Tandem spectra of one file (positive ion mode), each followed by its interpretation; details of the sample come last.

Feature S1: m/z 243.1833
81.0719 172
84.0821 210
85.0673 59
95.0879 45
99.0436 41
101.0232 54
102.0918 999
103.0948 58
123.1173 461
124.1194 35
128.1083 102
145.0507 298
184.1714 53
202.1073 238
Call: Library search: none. Formula: undetermined. Small ions: 128.1083 C7H14NO+, 123.1173 C9H15+. Retention 16 s.

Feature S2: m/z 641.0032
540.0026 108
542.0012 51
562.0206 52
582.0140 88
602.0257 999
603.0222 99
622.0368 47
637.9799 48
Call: Likely inorganic or metal-containing ion. A better scan would help confirm this. Estimated probability 0.70. Retention 161 s.

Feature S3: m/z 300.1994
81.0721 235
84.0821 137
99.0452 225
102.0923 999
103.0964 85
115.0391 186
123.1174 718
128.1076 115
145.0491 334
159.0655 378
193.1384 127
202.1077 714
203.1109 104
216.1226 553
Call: Likely magnesium adduct ion: MgC12H31NO4Na+. Estimated probability 0.56. Retention 178 s.

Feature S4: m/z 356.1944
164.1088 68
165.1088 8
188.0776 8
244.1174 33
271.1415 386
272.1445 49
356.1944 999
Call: Ion C18H27N3NaO3+, likely [M+Na]+ of C18H27N3O3; structure open. This ion alone may not settle the call. Estimated probability 0.85. Retention 178 s.
Peak assignments: 271.1415 C14H20N2NaO2+ loss of C4H7NO | 356.1944 C18H27N3NaO3+ (precursor)

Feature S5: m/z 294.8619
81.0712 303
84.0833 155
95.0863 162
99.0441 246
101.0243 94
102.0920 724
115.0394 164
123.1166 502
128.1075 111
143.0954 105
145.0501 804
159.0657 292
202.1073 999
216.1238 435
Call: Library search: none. Formula: undetermined. Retention 186 s.

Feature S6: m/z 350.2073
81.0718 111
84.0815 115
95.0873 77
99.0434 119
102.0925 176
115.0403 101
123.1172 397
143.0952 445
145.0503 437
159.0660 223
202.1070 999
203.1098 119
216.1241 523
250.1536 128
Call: Ion C18H28N3O4+, likely [M+H]+ of C18H27N3O4; structure open. A better scan would help confirm this. Estimated probability 0.74. Retention 190 s.
Peak assignments: 84.0815 C5H10N+ | 99.0434 C5H7O2+ | 102.0925 C5H12NO+ | 115.0403 C5H7O3+ | 123.1172 C9H15+ | 145.0503 C6H9O4+ | 159.0660 C7H11O4+ | 202.1070 C9H16NO4+ | 216.1241 C10H18NO4+ | 250.1536 C13H20N3O2+
Possible structures for C18H27N3O4 [M+H]+ (probability): Leu-Ala-Phe, CC(C)CC(N)C(=O)NC(C)C(=O)NC(Cc1ccccc1)C(=O)O: 6% | Phe-Ala-Ile, CCC(C)C(NC(=O)C(C)NC(=O)C(N)Cc1ccccc1)C(=O)O: 6% | Phe-Ile-Ala, CCC(C)C(NC(=O)C(N)Cc1ccccc1)C(=O)NC(C)C(=O)O: 4% | Ala-Phe-Leu, CC(C)CC(NC(=O)C(Cc1ccccc1)NC(=O)C(C)N)C(=O)O: 4% | Phe-Leu-Ala, CC(C)CC(NC(=O)C(N)Cc1ccccc1)C(=O)NC(C)C(=O)O: 4% | other: 76%

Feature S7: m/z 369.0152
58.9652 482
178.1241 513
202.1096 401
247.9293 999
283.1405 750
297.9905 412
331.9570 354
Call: Likely inorganic or metal-containing ion. A better scan would help confirm this. Estimated probability 0.74. Retention 192 s.

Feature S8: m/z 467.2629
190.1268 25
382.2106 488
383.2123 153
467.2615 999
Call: Tentative composition C24H36N4NaO4+. Estimated probability 0.56. Retention 198 s.
Possible structures for C24H36N4O4 [M+Na]+ (probability): CCCNC(=O)N(C)CC1Oc2ncc(C3=CCCC3)cc2C(=O)N(C(C)CO)CC1C: 7% | CC(C)NC(=O)N1CCC(CC(=O)O)C(CCN2CC3CC(C2)c2cccc(=O)n2C3)C1: 4% | other: 89%

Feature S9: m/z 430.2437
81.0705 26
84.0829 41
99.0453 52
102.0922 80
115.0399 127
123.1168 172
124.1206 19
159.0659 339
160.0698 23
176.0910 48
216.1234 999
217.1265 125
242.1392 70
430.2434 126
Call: [M+H]+ of C21H35NO8, probably COC(=O)CCC(=O)OCCN1C(C)(C)CC(OC(=O)CCC(=O)OC)CC1(C)C. Estimated probability 0.78. Retention 204 s.
Peak assignments: 99.0453 C5H7O2+ | 102.0922 C5H12NO+ | 115.0399 C5H7O3+ (*C(=O)CCC(=O)OC) | 123.1168 C9H15+ | 159.0659 C7H11O4+ (*CCOC(=O)CCC(=O)OC) | 176.0910 C7H14NO4+ | 216.1234 C10H18NO4+ | 242.1392 C12H20NO4+ | 430.2434 C21H36NO8+ (precursor)
Possible structures for C21H35NO8 [M+H]+ (probability): COC(=O)CCC(=O)OCCN1C(C)(C)CC(OC(=O)CCC(=O)OC)CC1(C)C: 78% | other: 22%

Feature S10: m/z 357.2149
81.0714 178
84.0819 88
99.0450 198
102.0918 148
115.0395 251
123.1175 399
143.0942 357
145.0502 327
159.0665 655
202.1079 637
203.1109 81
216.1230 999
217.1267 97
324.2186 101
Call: Likely magnesium adduct ion: MgC17H34N2O2Cl+. Estimated probability 0.51. Retention 207 s.

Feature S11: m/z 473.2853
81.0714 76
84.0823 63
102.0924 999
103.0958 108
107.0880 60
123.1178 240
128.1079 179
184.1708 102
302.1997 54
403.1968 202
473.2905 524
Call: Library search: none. Formula: undetermined. Small ions: 128.1079 C7H14NO+, 123.1178 C9H15+, 102.0924 C5H12NO+. Retention 225 s.

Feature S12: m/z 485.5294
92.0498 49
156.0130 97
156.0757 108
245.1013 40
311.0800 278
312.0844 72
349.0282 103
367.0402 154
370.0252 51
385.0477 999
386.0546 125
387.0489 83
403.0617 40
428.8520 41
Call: Likely inorganic or metal-containing ion. A better scan would help confirm this. Estimated probability 0.71. Retention 231 s.

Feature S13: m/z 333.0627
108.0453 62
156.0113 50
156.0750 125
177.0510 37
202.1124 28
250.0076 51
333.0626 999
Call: The ion is C12H14N4NaO4S+. A better scan would help confirm this. Retention 232 s.

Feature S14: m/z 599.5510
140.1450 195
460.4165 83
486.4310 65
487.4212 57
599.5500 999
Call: Tentative composition C35H67N8+. A better scan would help confirm this. Retention 243 s.

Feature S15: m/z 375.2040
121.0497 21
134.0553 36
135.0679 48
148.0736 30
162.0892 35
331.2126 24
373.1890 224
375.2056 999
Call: Tentative composition C24H27N2O2+. A better scan would help confirm this. Retention 283 s.

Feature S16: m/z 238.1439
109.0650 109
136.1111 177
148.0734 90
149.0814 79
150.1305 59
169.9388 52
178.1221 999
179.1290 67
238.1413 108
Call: Ion C13H20NO3+, likely [M+H]+ of C13H19NO3; structure open. Estimated probability 0.85. Retention 293 s.
Peak assignments: 109.0650 C7H9O+ | 136.1111 C9H14N+ | 178.1221 C11H16NO+ loss of C2H4O2 | 238.1413 C13H20NO3+ (precursor)

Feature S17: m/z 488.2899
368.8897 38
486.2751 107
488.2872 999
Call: Tentative composition C28H39N3NaO3+. A better scan would help confirm this. Retention 299 s.

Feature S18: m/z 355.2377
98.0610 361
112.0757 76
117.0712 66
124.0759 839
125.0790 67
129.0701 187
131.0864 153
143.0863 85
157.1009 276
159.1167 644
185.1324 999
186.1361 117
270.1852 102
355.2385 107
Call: Tentative composition C22H31N2O2+. Estimated probability 0.77. Retention 309 s.
Peak assignments: 98.0610 C5H8NO+ | 112.0757 C6H10NO+ | 124.0759 C7H10NO+ | 129.0701 C10H9+ | 131.0864 C10H11+ | 143.0863 C11H11+ | 157.1009 C12H13+ | 159.1167 C12H15+ | 185.1324 C14H17+ | 270.1852 C18H24NO+ loss of C4H7NO | 355.2385 C22H31N2O2+ (precursor)

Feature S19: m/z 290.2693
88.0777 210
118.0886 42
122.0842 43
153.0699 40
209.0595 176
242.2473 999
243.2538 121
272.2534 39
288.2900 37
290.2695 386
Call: Tentative composition C16H36NO3+. This spectrum alone may not be enough to confirm it. Estimated probability 0.78. Retention 318 s.
Peak assignments: 242.2473 C15H32NO+ loss of CH4O2 | 290.2695 C16H36NO3+ (precursor)
Possible structures for C16H35NO3 [M+H]+ (probability): N,N-bis(2-hydroxyethyl)dodecan-1-amine oxide, CCCCCCCCCCCC[N+]([O-])(CCO)CCO: 39% | other: 61%

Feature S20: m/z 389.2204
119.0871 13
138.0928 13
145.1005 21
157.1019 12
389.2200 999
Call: Tentative composition C21H25N8+. A better scan would help confirm this. Estimated probability 0.71. Retention 324 s.
Peak assignments: 145.1005 C11H13+ | 157.1019 C12H13+ | 389.2200 C21H25N8+ (precursor)

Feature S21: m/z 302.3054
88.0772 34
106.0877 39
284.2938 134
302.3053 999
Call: Ion C18H40NO2+, likely [M+H]+ of C18H39NO2; structure open. A better scan would help confirm this. Estimated probability 0.87. Retention 352 s.
Peak assignments: 284.2938 C18H38NO+ loss of H2O | 302.3053 C18H40NO2+ (precursor)
Possible structures for C18H39NO2 [M+H]+ (probability): 2,2'-(Tetradecylimino)diethanol, CCCCCCCCCCCCCCN(CCO)CCO: 31% | other: 69%

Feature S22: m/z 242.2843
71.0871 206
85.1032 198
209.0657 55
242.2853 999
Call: The ion is C16H36N+. A better scan would help confirm this. Retention 397 s.

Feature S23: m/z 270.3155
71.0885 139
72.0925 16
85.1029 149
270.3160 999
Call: The ion is C18H40N+. A better scan would help confirm this. Retention 437 s.

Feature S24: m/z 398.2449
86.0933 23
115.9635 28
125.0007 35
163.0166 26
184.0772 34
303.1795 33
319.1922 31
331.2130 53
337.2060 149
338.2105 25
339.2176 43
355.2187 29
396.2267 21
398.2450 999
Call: The ion is C26H33NNaO+. This ion alone may not settle the call. Retention 452 s.

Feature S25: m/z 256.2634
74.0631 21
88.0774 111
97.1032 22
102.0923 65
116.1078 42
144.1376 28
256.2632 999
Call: Likely Palmitamide, CCCCCCCCCCCCCCCC(N)=O or a close isomer (C16H33NO, [M+H]+). Retention 464 s.

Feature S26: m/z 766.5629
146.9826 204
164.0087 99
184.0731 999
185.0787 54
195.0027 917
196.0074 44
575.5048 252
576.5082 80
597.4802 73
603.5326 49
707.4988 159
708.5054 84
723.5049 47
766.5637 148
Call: Tentative composition C40H81NO10P+. A better scan would help confirm this. Retention 505 s.

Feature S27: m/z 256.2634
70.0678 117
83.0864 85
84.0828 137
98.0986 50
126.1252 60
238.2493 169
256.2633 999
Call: The ion is C16H34NO+. A better scan would help confirm this. Retention 521 s.

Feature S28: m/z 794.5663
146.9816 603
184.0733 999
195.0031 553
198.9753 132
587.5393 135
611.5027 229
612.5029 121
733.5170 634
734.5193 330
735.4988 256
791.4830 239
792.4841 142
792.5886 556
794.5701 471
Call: Tentative composition C45H81NO8P+. Estimated probability 0.76. Retention 528 s.
Peak assignments: 184.0733 C5H15NO4P+ | 587.5393 C39H71O3+ | 733.5170 C43H74O7P+ loss of C2H7NO | 735.4988 C42H72O8P+ loss of C3H9N | 794.5701 C45H81NO8P+ (precursor)

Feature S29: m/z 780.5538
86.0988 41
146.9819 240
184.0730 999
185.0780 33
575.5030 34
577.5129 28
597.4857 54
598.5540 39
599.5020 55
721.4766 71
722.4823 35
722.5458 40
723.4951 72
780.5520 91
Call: Tentative composition C42H80NNaO8P+. Likely class: Glycerophospholipids. Estimated probability 0.62. Retention 528 s.
Peak assignments: 146.9819 C2H5NaO4P+ | 721.4766 C39H71NaO8P+ loss of C3H9N | 723.4951 C39H73NaO8P+ loss of C3H7N | 780.5520 C42H80NNaO8P+ (precursor)

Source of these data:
Mass spectrometer: impact
This injection: a blank or control run
Study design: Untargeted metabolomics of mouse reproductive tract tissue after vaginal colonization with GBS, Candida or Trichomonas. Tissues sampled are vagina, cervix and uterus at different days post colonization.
Sample: method: C18 RP-UHPLC positive maXis Impact
Accession: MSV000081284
